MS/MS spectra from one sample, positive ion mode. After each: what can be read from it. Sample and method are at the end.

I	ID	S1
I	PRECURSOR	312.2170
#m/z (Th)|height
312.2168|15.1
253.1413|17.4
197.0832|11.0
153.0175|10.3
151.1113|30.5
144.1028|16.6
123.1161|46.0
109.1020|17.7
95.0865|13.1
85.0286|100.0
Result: C17H30NO4+; most likely C17H29NO4 as [M+H]+. No structure assigned. Retention 4.4 min.
Peaks: 85.0286: C4H5O2+; 95.0865: C7H11+; 109.1020: C8H13+; 123.1161: C9H15+; 144.1028: C7H14NO2+; 151.1113: C10H15O+; 153.0175: C7H5O4+; 312.2168: precursor

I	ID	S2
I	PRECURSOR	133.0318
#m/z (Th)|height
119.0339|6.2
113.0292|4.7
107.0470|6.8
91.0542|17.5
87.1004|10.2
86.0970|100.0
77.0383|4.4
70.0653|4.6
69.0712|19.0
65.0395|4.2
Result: No formula scored well. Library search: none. Retention 0.4 min.

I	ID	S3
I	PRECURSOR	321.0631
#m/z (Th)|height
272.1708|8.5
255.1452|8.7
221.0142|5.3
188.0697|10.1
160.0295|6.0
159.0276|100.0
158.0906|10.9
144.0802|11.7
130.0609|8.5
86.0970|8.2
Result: Tentatively 5'-Methylthioinosine, CSCC1OC(n2cnc3c(=O)[nH]cnc32)C(O)C1O or a related isomer (C11H14N4O4S, [M+Na]+). Retention 2.6 min.
Chance of each structure for C11H14N4O4S [M+Na]+: 5'-Methylthioinosine, CSCC1OC(n2cnc3c(=O)[nH]cnc32)C(O)C1O (10%); something else (90%)
Peaks: 86.0970: C5H12N+; 130.0609: C4H8N3O2+; 144.0802: C10H10N+; 159.0276: C5H4N4NaO+; 188.0697: C9H8N4O+•

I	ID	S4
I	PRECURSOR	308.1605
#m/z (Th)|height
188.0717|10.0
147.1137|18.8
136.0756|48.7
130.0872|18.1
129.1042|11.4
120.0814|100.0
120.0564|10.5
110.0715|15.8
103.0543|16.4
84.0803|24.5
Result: C15H22N3O4+; most likely C15H21N3O4 as [M+H]+. No structure assigned. Retention 2.6 min.
Chance of each structure for C15H21N3O4 [M+H]+: Phe-Ala-Ala, CC(NC(=O)C(C)NC(=O)C(N)Cc1ccccc1)C(=O)O (29%); H-Ala-Phe-Ala-OH, CC(N)C(=O)NC(Cc1ccccc1)C(=O)NC(C)C(=O)O (11%); something else (60%)
Peaks: 84.0803: C5H10N+; 103.0543: C8H7+; 110.0715: C5H8N3+; 120.0564: C6H6N3+; 120.0814: C8H10N+; 130.0872: C6H12NO2+; 136.0756: C8H10NO+; 147.1137: C6H15N2O2+; 188.0717: C11H10NO2+

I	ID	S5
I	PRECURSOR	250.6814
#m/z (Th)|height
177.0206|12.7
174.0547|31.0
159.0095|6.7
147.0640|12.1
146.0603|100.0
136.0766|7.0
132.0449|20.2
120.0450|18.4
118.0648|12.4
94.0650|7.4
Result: No formula scored well. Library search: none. Retention 3.2 min.

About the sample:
Species: Acinonyx jubatus
MS platform: maXis
Study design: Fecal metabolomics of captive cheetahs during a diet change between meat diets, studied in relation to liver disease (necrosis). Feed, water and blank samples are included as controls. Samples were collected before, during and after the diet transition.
Material: feces
Method: C18 positive ESI maXis
Health: unhealthy
Treatment: original diet (Special Beef)
Study: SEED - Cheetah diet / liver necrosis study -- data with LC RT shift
